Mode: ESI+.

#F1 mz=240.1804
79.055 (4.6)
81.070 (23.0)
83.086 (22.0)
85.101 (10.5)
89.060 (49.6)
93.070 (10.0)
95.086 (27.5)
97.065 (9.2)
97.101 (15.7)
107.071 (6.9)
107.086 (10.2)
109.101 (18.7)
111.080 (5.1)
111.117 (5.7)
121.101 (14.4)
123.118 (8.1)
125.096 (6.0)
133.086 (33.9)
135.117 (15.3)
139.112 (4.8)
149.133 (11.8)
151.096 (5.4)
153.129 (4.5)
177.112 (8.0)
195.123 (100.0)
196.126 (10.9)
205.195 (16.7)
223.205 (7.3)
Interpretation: Best ion formula, uncertain: C10H26NO5+. The call may need more than this one scan. Eluted at 57 s.

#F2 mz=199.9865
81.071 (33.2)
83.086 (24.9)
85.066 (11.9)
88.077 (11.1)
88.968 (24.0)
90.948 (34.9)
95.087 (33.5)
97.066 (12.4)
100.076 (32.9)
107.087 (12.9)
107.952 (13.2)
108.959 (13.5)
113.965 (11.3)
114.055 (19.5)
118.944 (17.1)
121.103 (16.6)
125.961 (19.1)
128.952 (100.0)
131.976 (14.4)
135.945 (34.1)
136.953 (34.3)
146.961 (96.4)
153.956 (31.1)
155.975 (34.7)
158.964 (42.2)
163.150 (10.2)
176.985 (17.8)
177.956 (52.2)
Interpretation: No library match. No confident formula. Eluted at 58 s.

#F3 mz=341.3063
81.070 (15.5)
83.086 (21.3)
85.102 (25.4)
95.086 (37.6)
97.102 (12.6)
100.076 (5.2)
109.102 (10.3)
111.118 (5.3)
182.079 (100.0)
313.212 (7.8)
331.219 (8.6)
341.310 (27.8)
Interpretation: Best ion formula, uncertain: C21H41O3+. Eluted at 58 s.
Ranked candidates for C21H40O3 [M+H]+: Glycidyl stearate, CCCCCCCCCCCCCCCCCC(=O)OCC1CO1, p=18% | other, p=82%

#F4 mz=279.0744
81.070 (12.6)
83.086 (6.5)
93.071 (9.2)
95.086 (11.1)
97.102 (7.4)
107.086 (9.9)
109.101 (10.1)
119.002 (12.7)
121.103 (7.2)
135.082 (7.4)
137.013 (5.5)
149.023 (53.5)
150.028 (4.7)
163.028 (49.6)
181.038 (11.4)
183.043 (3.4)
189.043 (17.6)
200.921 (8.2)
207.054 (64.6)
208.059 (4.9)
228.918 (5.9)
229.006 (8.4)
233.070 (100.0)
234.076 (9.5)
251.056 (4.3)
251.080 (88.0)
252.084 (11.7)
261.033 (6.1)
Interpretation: Reads as calcium adduct ion (CaC9H19O7+). Eluted at 60 s.

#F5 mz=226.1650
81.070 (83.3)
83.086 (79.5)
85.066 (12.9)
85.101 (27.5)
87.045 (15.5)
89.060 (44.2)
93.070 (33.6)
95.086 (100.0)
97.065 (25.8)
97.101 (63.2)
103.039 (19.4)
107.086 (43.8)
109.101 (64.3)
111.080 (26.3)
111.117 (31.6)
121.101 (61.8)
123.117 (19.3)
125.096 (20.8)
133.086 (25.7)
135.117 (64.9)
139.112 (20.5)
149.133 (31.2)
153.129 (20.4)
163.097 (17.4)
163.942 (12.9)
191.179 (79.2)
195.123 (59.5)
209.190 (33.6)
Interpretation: Best ion formula, uncertain: C9H24NO5+. The call may need more than this one scan. Eluted at 69 s.
Ranked candidates for C9H20O5 [M+NH4]+: COCCOCCOCCOCCO, p=47% | other, p=53%

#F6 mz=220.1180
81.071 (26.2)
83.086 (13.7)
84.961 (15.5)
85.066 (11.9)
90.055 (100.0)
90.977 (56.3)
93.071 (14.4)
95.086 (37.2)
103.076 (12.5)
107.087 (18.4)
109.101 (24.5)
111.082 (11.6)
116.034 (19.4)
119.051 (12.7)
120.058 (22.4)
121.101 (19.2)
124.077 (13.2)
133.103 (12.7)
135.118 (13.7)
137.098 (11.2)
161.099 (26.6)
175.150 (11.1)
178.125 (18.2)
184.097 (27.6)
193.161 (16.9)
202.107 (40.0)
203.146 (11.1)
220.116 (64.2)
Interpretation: [M+H]+ of C9H17NO5; best candidate, uncertain: pantothenic acid, CC(C)(CO)C(O)C(=O)NCCC(=O)O. Eluted at 72 s.

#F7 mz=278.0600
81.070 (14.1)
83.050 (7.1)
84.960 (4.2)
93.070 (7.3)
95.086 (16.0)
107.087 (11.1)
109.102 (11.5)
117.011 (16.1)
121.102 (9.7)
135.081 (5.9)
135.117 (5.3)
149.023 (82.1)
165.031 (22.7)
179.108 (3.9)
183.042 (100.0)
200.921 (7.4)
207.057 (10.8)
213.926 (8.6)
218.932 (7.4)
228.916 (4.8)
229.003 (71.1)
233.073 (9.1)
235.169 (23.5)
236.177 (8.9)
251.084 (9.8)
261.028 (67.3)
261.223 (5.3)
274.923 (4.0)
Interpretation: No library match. No confident formula. By mass alone: 93.070 C7H9+, 83.050 C5H7O+, 81.070 C6H9+. Eluted at 87 s.

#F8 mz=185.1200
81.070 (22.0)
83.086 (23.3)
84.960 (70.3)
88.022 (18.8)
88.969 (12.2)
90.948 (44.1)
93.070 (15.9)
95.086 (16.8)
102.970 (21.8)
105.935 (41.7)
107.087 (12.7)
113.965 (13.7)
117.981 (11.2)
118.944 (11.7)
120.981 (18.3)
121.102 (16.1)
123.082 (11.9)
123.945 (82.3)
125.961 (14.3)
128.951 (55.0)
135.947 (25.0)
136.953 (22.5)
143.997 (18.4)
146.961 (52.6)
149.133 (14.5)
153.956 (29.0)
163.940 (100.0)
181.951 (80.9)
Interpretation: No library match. No confident formula. Eluted at 89 s.

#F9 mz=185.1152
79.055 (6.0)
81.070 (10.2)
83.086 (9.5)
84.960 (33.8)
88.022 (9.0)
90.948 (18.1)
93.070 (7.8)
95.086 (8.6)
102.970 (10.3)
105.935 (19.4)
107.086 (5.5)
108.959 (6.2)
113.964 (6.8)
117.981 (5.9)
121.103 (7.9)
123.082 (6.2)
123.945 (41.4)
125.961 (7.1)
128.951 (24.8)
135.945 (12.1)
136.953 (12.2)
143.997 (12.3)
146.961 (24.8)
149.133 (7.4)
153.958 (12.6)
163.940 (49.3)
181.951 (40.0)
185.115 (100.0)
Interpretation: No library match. No confident formula. Eluted at 94 s.

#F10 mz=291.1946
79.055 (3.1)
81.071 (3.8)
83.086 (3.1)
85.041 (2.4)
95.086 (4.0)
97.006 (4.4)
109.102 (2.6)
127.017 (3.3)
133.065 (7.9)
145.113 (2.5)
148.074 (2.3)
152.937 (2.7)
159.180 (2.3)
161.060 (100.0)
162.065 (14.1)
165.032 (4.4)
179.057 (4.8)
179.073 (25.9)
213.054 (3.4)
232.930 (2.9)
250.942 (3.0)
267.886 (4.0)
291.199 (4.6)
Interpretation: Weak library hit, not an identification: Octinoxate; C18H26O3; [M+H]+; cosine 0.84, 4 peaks. Tentative formulas, best first: C18H27O3+ 0.28. Eluted at 98 s.

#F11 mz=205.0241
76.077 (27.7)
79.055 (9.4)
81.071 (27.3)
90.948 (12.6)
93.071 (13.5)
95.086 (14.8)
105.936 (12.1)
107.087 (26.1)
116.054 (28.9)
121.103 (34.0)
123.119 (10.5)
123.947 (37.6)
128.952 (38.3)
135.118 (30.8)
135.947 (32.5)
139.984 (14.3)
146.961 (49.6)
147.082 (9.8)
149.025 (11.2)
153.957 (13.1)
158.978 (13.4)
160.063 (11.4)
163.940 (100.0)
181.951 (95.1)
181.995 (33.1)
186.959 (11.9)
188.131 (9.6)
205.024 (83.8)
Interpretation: Reads as iron adduct ion (FeC3H14N2O3Na+). Eluted at 105 s.

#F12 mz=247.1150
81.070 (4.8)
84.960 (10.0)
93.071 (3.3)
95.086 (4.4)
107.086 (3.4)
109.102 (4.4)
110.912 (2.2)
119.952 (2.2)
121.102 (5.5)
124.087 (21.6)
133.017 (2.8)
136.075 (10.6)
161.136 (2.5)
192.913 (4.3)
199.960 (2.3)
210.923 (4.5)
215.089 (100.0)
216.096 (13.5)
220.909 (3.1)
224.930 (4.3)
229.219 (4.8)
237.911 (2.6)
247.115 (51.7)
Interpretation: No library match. Tentative formulas, best first: C15H19OS+ 0.29. Neutral losses: CH4O to 215.089. Eluted at 114 s.

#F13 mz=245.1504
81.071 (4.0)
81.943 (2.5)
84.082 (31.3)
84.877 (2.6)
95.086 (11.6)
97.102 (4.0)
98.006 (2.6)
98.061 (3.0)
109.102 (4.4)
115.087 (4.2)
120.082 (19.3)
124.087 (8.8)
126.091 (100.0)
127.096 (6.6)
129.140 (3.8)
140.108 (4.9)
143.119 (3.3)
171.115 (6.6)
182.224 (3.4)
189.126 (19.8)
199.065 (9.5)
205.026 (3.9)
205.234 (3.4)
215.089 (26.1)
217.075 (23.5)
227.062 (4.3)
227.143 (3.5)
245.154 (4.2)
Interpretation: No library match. No confident formula. By mass alone: 126.091 C7H12NO+, 95.086 C7H11+. Eluted at 118 s.

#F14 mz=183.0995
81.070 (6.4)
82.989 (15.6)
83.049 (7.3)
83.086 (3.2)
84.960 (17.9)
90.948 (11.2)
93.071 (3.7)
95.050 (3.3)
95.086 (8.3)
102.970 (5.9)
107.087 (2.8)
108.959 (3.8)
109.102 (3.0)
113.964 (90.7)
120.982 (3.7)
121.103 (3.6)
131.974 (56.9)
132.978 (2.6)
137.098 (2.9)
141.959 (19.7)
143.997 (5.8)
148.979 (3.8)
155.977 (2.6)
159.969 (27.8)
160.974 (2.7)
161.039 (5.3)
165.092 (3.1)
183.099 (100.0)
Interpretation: Reads as inorganic or metal-containing ion. This scan alone may not settle the call. Eluted at 118 s.

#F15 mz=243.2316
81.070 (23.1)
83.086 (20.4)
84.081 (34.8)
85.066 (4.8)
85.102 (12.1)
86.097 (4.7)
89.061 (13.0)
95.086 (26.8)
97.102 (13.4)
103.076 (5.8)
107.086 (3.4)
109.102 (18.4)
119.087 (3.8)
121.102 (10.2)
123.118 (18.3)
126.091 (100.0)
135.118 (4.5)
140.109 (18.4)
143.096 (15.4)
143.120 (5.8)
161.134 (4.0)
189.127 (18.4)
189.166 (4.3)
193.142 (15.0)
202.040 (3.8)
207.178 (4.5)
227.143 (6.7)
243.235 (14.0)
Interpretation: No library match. No confident formula. By mass alone: 85.102 C6H13+. Eluted at 123 s.

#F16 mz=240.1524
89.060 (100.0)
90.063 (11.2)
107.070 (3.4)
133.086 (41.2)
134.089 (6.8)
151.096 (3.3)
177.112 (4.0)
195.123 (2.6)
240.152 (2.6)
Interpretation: [M+H]+ of C10H22O6, probably pentaethylene glycol, OCCOCCOCCOCCOCCO. Likely class: Organooxygen compounds. What was isolated is the M+1 isotope of that ion. Eluted at 125 s.

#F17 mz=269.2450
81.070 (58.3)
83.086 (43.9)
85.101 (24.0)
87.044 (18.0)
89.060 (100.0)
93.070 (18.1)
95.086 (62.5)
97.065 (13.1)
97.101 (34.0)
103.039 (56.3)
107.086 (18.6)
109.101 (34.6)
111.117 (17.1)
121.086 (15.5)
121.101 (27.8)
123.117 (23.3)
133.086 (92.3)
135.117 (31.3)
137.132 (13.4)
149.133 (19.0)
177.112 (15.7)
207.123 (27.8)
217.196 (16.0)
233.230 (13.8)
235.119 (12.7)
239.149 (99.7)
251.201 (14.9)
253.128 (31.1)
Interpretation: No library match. No confident formula. Eluted at 128 s.

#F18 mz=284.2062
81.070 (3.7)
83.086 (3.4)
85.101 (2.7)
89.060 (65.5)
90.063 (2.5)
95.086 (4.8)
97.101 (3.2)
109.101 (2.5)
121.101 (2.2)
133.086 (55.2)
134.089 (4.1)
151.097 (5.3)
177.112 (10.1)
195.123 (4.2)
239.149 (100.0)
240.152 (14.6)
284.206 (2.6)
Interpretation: [M+NH4]+ of C12H26O6; best candidate, uncertain: 3,6,9,12,15-Pentaoxaheptadecan-1-ol, CCOCCOCCOCCOCCOCCO. Likely class: Organooxygen compounds. Eluted at 128 s.
Ranked candidates for C12H26O6 [M+NH4]+: 3,6,9,12,15-Pentaoxaheptadecan-1-ol, CCOCCOCCOCCOCCOCCO, p=54% | other, p=46%

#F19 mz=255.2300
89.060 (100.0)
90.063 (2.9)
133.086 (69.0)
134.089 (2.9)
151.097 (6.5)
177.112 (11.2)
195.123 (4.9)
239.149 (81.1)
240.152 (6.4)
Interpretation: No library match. No confident formula. By mass alone: 89.060 C4H9O2+. Possible markers: 89.060 (polyethylene glycol unit). Eluted at 128 s.

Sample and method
Listed for the study as a whole: Homo sapiens, Propionibacterium acnes
Mass spectrometer: Q Exactive
Preparation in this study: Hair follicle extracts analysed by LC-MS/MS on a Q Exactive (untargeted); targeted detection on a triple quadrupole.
Data set: hair follicles propimycin detection
